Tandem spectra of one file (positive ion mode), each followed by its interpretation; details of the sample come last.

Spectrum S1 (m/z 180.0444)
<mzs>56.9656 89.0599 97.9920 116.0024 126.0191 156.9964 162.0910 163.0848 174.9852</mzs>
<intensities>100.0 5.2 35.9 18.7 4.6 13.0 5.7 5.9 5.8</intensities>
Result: Probably not a sample metabolite as such: calcium adduct ion, CaC6H10N3O+. A better scan would help confirm this. Estimated probability 0.88. RT = 2.3 min

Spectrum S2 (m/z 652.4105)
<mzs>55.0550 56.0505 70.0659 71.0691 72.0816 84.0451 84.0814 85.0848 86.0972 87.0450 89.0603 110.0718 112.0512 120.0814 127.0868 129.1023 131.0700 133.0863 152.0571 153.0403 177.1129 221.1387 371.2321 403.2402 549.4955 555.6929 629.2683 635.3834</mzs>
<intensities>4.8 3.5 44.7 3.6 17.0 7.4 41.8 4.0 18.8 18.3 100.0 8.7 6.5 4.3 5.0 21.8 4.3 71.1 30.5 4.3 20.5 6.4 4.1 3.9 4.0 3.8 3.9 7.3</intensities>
<ann>"C4H7+" "" "" "" "" "" "" "" "" "C4H7O2+" "C4H9O2+" "" "" "" "" "" "C6H11O3+" "C6H13O3+" "" "C4H9O6+" "C8H17O4+" "C10H21O5+" "" "" "" "" "" ""</ann>
Result: Best ion formula, uncertain: C28H62NO15+. A better scan would help confirm this. Estimated probability 0.71. RT = 2.3 min

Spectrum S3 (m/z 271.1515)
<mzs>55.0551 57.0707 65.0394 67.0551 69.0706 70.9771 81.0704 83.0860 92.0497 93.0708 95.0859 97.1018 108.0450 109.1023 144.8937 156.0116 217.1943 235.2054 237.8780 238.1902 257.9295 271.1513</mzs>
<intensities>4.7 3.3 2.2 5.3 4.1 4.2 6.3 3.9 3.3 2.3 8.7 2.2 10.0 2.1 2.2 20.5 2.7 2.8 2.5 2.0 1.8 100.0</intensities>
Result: Small ions: 97.1018 C7H13+, 95.0859 C7H11+, 93.0708 C7H9+, 92.0497 C6H6N+, 83.0860 C6H11+, 81.0704 C6H9+, 69.0706 C5H9+, 67.0551 C5H7+, 65.0394 C5H5+, 57.0707 C4H9+, 55.0551 C4H7+. No confident formula. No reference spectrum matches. RT = 2.3 min

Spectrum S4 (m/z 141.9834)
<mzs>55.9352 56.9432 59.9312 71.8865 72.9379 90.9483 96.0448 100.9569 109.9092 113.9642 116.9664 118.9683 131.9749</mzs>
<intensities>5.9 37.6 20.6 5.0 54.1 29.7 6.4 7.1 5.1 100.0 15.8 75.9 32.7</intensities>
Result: Reads as inorganic or metal-containing ion. Estimated probability 0.80. RT = 2.4 min

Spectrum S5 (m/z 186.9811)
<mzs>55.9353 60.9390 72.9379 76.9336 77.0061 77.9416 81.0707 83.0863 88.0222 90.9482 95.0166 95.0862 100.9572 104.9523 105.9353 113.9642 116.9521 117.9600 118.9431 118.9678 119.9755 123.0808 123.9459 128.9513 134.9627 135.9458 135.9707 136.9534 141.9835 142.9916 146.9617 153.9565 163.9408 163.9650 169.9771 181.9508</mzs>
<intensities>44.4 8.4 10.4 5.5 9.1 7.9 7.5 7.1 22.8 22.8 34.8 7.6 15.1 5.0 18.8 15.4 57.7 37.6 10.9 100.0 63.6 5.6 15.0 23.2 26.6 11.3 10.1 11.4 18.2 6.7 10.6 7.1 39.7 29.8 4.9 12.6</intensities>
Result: Reads as inorganic or metal-containing ion. Estimated probability 0.80. RT = 2.4 min

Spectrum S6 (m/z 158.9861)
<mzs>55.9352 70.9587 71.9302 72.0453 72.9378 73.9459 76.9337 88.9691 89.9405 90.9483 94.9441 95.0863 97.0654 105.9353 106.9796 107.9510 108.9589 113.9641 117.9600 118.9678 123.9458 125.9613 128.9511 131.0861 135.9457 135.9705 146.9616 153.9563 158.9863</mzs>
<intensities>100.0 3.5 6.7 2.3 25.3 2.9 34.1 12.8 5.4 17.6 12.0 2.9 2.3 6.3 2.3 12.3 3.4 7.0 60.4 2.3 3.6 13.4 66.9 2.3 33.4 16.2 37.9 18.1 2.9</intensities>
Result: Reads as inorganic or metal-containing ion. Estimated probability 0.80. RT = 2.4 min

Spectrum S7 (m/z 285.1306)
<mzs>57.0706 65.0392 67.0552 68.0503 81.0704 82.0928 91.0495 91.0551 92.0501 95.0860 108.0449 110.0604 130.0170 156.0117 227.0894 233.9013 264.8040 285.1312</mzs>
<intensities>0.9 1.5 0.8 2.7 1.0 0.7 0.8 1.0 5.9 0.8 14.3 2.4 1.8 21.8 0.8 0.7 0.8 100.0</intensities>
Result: Small ions: 110.0604 C6H8NO+, 68.0503 C4H6N+, 65.0392 C5H5+. No confident formula. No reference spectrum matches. RT = 2.4 min

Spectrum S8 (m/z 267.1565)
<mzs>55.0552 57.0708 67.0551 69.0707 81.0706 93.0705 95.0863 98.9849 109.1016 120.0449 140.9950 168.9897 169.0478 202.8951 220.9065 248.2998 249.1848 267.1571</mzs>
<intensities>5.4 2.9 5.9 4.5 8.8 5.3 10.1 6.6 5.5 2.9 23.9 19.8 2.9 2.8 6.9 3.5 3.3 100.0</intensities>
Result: Small ions: 109.1016 C8H13+, 95.0863 C7H11+, 81.0706 C6H9+, 69.0707 C5H9+. No confident formula. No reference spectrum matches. RT = 2.4 min

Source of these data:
Acquired on: Q Exactive Plus
Sample: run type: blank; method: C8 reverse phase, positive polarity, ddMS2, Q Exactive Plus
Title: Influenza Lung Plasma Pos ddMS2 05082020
